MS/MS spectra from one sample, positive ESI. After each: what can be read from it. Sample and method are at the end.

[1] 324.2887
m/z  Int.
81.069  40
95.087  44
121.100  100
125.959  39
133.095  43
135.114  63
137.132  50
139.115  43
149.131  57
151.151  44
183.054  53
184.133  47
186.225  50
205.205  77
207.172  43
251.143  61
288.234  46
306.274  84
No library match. Formula: undetermined. Small ions: 149.131 C11H17+, 137.132 C10H17+, 81.069 C6H9+. Retention time: 389 s.

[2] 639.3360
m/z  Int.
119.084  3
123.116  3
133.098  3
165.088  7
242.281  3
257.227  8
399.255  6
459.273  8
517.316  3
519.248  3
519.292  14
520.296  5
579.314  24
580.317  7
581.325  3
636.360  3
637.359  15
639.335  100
Ion formula probably C31H52NaO12+. A better scan would help confirm this. Estimated probability 0.77. Retention time: 389 s.
Annotated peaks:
- 639.335 = C31H52NaO12+ precursor
- 579.314 = C31H47O10+ loss of H5NaO2
- 519.248 = C26H40NaO9+
- 517.316 = C23H49O12+
- 459.273 = C20H43O11+
- 399.255 = C18H39O9+
- 165.088 = C8H14NaO2+
- 123.116 = C9H15+
- 119.084 = C9H11+

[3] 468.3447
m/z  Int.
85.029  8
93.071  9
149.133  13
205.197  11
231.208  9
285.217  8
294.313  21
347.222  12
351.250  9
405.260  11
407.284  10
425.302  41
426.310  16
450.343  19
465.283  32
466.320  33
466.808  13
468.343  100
The ion is C23H51NO6P+. A better scan would help confirm this. Retention time: 389 s.

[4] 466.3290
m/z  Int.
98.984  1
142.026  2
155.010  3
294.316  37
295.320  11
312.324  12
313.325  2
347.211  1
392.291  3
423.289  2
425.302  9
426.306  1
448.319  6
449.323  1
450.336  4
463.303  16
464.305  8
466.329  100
The ion is C23H49NO6P+. Retention time: 390 s.

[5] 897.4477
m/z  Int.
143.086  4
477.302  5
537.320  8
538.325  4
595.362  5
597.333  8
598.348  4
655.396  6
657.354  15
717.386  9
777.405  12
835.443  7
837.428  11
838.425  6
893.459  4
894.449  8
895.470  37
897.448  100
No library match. Formula: undetermined. Mass differences fit C6H12O6 to 717.386. Retention time: 391 s.

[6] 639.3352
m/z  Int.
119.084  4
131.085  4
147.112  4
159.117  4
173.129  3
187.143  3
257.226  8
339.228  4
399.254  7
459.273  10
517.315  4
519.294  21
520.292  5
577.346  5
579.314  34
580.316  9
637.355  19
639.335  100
Ion formula probably C31H52NaO12+. A better scan would help confirm this. Estimated probability 0.81. Retention time: 391 s.
Annotated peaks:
- 639.335 = C31H52NaO12+ precursor
- 579.314 = C31H47O10+ loss of H5NaO2
- 519.294 = C29H43O8+
- 459.273 = C20H43O11+
- 399.254 = C18H39O9+
- 257.226 = C19H29+
- 131.085 = C10H11+
- 119.084 = C9H11+

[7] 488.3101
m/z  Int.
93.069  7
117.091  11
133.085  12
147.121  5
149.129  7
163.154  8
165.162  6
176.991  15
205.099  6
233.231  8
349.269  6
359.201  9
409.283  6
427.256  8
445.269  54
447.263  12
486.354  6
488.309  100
Ion formula probably C23H48NNaO6P+. Retention time: 392 s.

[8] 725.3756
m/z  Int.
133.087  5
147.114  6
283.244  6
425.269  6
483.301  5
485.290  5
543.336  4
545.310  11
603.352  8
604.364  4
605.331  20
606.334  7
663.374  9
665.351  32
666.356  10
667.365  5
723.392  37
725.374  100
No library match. Formula: undetermined. Mass differences fit C2H4O2 to 665.351, C6H12O6 to 545.310. Retention time: 393 s.

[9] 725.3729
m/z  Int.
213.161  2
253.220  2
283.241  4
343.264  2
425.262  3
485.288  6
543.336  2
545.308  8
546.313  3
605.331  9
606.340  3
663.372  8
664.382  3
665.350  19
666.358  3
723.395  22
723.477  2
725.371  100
Ion formula probably C35H58NaO14+. A better scan would help confirm this. Estimated probability 0.85. Retention time: 394 s.
Annotated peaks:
- 725.371 = C35H58NaO14+ precursor
- 605.331 = C33H49O10+
- 485.288 = C22H45O11+
- 425.262 = C25H38NaO4+
- 283.241 = C21H31+

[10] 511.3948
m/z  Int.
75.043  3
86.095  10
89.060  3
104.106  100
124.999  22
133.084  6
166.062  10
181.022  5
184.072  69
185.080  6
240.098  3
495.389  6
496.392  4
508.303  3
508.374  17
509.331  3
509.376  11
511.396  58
The ion is C26H57NO6P+. What was isolated is the M+1 isotope of that ion. Estimated probability 0.92. Retention time: 394 s.

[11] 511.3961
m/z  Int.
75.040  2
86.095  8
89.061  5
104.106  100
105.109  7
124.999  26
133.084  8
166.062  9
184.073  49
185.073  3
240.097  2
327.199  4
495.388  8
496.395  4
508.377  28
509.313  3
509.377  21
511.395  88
Ion formula probably C26H57NO6P+. What was isolated is the M+1 isotope of that ion. Estimated probability 0.79. Retention time: 395 s.

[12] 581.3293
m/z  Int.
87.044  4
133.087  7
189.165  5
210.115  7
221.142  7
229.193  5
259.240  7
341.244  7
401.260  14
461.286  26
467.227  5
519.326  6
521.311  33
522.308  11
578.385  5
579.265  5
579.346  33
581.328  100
Ion formula probably C29H50NaO10+. A better scan would help confirm this. Estimated probability 0.72. Retention time: 395 s.
Annotated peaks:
- 581.328 = C29H50NaO10+ precursor
- 521.311 = C29H45O8+ loss of H5NaO2
- 519.326 = C28H48NaO7+ loss of CH2O3
- 401.260 = C23H38NaO4+
- 341.244 = C21H34NaO2+
- 259.240 = C19H31+
- 229.193 = C17H25+
- 87.044 = C4H7O2+

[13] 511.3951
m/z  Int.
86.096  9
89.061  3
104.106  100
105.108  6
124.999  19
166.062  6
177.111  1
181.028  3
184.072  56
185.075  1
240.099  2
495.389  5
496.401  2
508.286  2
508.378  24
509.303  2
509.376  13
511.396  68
The ion is C26H57NO6P+. What was isolated is the M+1 isotope of that ion. Estimated probability 0.92. Retention time: 396 s.

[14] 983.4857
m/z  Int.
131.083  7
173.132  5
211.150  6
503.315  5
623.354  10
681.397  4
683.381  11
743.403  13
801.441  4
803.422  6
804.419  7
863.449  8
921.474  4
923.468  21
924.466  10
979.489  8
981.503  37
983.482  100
Ion formula probably C47H76NaO20+. A better scan would help confirm this. Estimated probability 0.86. Retention time: 396 s.
Annotated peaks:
- 983.482 = C47H76NaO20+ precursor
- 921.474 = C46H74NaO17+ loss of CH2O3
- 863.449 = C40H72NaO18+
- 173.132 = C13H17+

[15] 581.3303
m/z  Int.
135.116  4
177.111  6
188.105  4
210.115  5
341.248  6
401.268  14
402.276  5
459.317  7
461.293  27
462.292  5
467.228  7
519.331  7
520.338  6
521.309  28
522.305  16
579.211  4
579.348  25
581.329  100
Ion formula probably C31H49O10+. A better scan would help confirm this. Retention time: 396 s.

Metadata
Species: Homo sapiens
Mass spectrometer: maXis impact HD
Preparation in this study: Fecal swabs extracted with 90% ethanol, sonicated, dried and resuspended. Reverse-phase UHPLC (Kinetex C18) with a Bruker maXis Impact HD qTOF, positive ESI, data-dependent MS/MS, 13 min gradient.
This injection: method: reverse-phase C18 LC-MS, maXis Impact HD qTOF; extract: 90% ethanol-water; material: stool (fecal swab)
Study: American Gut Phase 1 - Metabolomics
MassIVE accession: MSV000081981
